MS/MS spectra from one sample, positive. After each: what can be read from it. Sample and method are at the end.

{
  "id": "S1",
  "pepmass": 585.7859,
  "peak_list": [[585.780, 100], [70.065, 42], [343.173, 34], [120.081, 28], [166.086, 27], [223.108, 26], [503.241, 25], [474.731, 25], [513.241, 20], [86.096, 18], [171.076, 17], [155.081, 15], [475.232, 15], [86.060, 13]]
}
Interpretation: Fragments with one fitting formula: 120.081 C8H10N+, 86.096 C5H12N+, 70.065 C4H8N+. Possible markers: 120.081 (phenylalanine immonium), 86.096 (leucine or isoleucine immonium), 70.065 (proline immonium). It comes off at 1.3 min.

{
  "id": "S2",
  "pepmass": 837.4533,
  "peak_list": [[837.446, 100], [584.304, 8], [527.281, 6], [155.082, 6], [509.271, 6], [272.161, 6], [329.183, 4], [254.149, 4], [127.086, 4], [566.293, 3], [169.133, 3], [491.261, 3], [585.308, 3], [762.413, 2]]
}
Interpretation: Precursor loses C2H5NO2 to 762.413. Fragments with one fitting formula: 169.133 C9H17N2O+. It comes off at 1.3 min.

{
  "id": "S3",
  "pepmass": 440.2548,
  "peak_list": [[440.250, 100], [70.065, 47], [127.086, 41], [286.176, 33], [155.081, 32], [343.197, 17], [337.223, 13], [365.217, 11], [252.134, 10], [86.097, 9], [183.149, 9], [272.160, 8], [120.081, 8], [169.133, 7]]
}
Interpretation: Ion formula probably C20H34N5O6+. The call may need more than this one scan. Estimated probability 0.62. It comes off at 1.3 min.

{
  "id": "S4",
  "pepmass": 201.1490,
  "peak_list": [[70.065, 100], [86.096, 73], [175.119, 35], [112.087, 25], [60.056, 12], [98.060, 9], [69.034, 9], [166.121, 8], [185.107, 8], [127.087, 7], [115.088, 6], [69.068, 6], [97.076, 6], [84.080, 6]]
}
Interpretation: Fragments with one fitting formula: 69.068 C5H9+. It comes off at 1.4 min.

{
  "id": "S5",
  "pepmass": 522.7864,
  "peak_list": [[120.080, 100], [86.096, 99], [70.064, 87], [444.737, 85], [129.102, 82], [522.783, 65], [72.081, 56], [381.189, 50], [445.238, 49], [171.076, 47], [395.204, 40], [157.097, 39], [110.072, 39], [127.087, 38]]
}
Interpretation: Fragments with one fitting formula: 120.080 C8H10N+, 86.096 C5H12N+, 70.064 C4H8N+. Possible markers: 120.080 (phenylalanine immonium), 86.096 (leucine or isoleucine immonium), 70.064 (proline immonium). It comes off at 1.5 min.

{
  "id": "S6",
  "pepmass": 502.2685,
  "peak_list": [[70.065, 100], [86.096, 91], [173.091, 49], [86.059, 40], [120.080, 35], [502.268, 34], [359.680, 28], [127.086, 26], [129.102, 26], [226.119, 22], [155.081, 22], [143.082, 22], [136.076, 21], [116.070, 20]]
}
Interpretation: Fragments with one fitting formula: 86.096 C5H12N+, 86.059 C4H8NO+, 70.065 C4H8N+. Possible markers: 86.096 (leucine or isoleucine immonium), 70.065 (proline immonium). It comes off at 1.5 min.

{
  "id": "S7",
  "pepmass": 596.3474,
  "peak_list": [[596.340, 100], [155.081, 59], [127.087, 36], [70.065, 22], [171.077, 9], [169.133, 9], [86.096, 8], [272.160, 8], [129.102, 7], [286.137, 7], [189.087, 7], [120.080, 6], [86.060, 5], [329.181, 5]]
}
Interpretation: Fragments with one fitting formula: 169.133 C9H17N2O+, 127.087 C6H11N2O+, 70.065 C4H8N+. Possible markers: 70.065 (proline immonium). It comes off at 1.5 min.

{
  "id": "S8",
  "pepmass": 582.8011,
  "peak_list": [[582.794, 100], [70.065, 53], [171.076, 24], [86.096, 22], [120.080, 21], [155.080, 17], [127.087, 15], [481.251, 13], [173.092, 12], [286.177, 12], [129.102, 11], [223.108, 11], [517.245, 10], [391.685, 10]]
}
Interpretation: Fragments with one fitting formula: 120.080 C8H10N+, 86.096 C5H12N+, 70.065 C4H8N+. Possible markers: 120.080 (phenylalanine immonium), 86.096 (leucine or isoleucine immonium), 70.065 (proline immonium). It comes off at 1.5 min.

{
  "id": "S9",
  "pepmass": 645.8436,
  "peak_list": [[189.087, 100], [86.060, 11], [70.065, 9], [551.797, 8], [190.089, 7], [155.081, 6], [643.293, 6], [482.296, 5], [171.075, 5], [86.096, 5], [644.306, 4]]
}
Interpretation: Fragments with one fitting formula: 86.060 C4H8NO+, 70.065 C4H8N+. It comes off at 1.6 min.

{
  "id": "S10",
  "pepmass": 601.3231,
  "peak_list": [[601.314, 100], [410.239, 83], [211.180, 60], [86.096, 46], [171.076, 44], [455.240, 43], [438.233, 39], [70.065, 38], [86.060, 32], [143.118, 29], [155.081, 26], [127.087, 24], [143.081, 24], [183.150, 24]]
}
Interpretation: Fragments with one fitting formula: 86.096 C5H12N+, 86.060 C4H8NO+, 70.065 C4H8N+. Possible markers: 86.096 (leucine or isoleucine immonium), 70.065 (proline immonium). It comes off at 1.6 min.

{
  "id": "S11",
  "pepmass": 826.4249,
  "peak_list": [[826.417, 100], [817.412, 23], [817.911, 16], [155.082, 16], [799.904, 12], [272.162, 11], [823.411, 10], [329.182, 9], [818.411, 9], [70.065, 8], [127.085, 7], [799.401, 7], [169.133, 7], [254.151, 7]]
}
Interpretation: Precursor loses HCN to 799.401. Fragments with one fitting formula: 169.133 C9H17N2O+, 70.065 C4H8N+. Possible markers: 70.065 (proline immonium). It comes off at 1.6 min.

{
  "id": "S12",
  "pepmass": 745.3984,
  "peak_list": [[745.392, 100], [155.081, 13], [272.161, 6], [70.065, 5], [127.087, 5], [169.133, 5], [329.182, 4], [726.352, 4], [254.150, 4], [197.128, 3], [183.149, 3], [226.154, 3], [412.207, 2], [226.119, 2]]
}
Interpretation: Fragments with one fitting formula: 127.087 C6H11N2O+, 70.065 C4H8N+. Possible markers: 70.065 (proline immonium). It comes off at 1.6 min.

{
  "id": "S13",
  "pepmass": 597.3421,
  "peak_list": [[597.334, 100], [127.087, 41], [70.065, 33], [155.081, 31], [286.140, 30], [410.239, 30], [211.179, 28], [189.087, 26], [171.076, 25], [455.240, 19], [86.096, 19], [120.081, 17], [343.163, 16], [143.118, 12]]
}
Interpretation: Fragments with one fitting formula: 127.087 C6H11N2O+, 86.096 C5H12N+, 70.065 C4H8N+. Possible markers: 86.096 (leucine or isoleucine immonium), 70.065 (proline immonium). It comes off at 1.6 min.

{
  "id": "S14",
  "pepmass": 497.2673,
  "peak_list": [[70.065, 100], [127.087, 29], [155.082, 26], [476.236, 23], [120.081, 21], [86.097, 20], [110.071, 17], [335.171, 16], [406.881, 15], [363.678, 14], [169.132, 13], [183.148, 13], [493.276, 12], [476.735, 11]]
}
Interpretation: Fragments with one fitting formula: 127.087 C6H11N2O+, 120.081 C8H10N+, 70.065 C4H8N+. Possible markers: 120.081 (phenylalanine immonium), 70.065 (proline immonium). It comes off at 1.6 min.

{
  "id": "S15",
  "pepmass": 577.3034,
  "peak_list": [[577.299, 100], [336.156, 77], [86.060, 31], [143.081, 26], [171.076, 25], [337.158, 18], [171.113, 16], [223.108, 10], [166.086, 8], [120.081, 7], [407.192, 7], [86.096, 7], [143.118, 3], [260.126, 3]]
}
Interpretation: Ion formula probably C27H41N6O8+. Estimated probability 0.56. It comes off at 1.7 min.

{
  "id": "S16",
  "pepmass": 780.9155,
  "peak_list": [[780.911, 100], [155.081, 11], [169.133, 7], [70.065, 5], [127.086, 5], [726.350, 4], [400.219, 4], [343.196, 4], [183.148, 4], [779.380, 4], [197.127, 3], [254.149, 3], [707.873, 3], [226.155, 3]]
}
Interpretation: Fragments with one fitting formula: 169.133 C9H17N2O+, 70.065 C4H8N+. Possible markers: 70.065 (proline immonium). It comes off at 1.7 min.

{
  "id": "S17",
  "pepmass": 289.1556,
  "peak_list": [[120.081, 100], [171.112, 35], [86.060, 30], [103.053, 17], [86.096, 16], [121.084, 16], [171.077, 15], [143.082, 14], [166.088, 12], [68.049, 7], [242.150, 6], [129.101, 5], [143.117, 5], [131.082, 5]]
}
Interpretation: Ranked ion formulas (unconfirmed): C16H21N2O3+ (score 0.14, explains 85%). Fragments with one fitting formula: 120.081 C8H10N+, 103.053 C8H7+, 86.060 C4H8NO+. Possible markers: 120.081 (phenylalanine immonium). It comes off at 1.7 min.

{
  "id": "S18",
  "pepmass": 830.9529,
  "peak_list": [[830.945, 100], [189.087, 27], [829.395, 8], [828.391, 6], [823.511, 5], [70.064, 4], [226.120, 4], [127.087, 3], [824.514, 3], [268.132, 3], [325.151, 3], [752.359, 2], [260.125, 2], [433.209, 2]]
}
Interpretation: Fragments with one fitting formula: 127.087 C6H11N2O+, 70.064 C4H8N+. Possible markers: 70.064 (proline immonium). It comes off at 1.7 min.

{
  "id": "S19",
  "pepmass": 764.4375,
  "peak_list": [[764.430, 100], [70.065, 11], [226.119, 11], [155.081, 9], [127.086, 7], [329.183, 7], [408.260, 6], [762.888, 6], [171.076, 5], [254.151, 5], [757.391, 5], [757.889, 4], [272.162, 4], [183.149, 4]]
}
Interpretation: Fragments with one fitting formula: 70.065 C4H8N+. Possible markers: 70.065 (proline immonium). It comes off at 1.7 min.

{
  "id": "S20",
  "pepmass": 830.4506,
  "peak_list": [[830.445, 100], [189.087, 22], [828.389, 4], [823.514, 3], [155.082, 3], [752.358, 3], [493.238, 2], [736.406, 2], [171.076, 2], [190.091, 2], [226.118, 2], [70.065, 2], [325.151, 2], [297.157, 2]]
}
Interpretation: Fragments with one fitting formula: 70.065 C4H8N+. It comes off at 1.8 min.

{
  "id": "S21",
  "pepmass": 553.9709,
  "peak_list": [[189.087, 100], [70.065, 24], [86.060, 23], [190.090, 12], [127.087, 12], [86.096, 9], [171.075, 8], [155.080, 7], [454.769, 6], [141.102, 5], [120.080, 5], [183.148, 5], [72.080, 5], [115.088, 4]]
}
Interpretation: Fragments with one fitting formula: 127.087 C6H11N2O+, 86.060 C4H8NO+, 70.065 C4H8N+. Possible markers: 70.065 (proline immonium). It comes off at 1.8 min.

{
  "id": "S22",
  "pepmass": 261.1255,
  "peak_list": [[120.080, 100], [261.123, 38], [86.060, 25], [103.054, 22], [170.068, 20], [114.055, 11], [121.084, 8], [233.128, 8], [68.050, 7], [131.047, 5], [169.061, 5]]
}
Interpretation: Assigned ions: 233.128 C13H17N2O2+, 120.080 C8H10N+, 114.055 C5H8NO2+, 103.054 C8H7+, 86.060 C4H8NO+, 68.050 C4H6N+. [M+H]+ of C14H16N2O3; best candidate, uncertain: cyclo(Phe-4-Hyp), O=C1C(Cc2ccccc2)N=C(O)C2CC(O)CN12. Estimated probability 0.69. It comes off at 1.8 min.
Possible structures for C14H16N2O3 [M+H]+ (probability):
  cyclo(Phe-4-Hyp), O=C1C(Cc2ccccc2)N=C(O)C2CC(O)CN12: 0.69
  cyclo(-L-Phe-D-6-Hyp), O=C1C(Cc2ccccc2)N=C(O)C2(O)CCCN12: 0.10
  other: 0.21

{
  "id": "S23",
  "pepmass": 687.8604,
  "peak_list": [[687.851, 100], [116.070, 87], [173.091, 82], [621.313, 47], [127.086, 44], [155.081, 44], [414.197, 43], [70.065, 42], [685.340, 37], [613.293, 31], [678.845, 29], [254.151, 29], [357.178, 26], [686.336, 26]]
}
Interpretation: Fragments with one fitting formula: 116.070 C5H10NO2+, 70.065 C4H8N+. Possible markers: 70.065 (proline immonium). It comes off at 1.8 min.

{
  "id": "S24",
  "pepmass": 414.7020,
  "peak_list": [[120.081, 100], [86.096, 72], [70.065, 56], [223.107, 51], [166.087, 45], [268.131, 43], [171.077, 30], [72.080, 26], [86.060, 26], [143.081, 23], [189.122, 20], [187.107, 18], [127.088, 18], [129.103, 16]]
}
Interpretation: Fragments with one fitting formula: 120.081 C8H10N+, 86.096 C5H12N+, 70.065 C4H8N+. Possible markers: 120.081 (phenylalanine immonium), 86.096 (leucine or isoleucine immonium), 70.065 (proline immonium). It comes off at 1.9 min.

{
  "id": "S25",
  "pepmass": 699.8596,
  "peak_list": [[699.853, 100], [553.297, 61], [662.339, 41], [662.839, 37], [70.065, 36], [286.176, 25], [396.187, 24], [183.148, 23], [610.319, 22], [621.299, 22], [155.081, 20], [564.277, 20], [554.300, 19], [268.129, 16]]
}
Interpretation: Fragments with one fitting formula: 70.065 C4H8N+. Possible markers: 70.065 (proline immonium). It comes off at 1.9 min.

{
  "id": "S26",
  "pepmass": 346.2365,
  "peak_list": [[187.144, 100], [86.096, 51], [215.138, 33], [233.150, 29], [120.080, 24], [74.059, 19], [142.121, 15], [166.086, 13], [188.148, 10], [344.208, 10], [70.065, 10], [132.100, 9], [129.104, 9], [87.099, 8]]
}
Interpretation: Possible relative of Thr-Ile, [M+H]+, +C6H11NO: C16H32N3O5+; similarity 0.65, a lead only. Ranked ion formulas (unconfirmed): C16H32N3O5+ (score 0.51, explains 72%). The first would be C16H31N3O5 as [M+H]+. If C16H32N3O5+: peaks explained: 215.138 C10H19N2O3+, 187.144 C9H19N2O2+, 86.096 C5H12N+. It comes off at 1.9 min.

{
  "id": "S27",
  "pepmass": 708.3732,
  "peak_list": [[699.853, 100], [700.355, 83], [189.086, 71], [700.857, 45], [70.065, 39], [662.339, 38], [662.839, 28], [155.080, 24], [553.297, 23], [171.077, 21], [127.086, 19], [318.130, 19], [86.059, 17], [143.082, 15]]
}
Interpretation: Fragments with one fitting formula: 86.059 C4H8NO+, 70.065 C4H8N+. Possible markers: 70.065 (proline immonium). It comes off at 1.9 min.

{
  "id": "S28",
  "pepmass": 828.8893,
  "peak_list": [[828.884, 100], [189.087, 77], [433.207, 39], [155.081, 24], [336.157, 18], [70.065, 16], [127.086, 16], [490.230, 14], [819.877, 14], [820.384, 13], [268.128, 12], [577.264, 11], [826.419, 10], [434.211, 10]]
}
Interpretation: Fragments with one fitting formula: 70.065 C4H8N+. Possible markers: 70.065 (proline immonium). It comes off at 1.9 min.

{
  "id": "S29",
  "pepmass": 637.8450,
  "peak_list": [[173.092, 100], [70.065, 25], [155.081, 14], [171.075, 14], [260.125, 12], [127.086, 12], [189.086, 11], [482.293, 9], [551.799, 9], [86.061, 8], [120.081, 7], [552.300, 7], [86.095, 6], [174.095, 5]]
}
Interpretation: Fragments with one fitting formula: 171.075 C7H11N2O3+, 86.061 C4H8NO+, 70.065 C4H8N+. Possible markers: 70.065 (proline immonium). It comes off at 2.0 min.

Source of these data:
MS platform: Xevo G2 Q-Tof
Study design: Saprobic Stachybotrys fungi isolated from semi-arid regions of Brazil were cultured with different additives, likely to induce spirolactam/spirolactone metabolites. Each treatment has a matching blank (medium) sample.
Run type: medium control
Title: Stachybotrys at
Tags: spirolactans
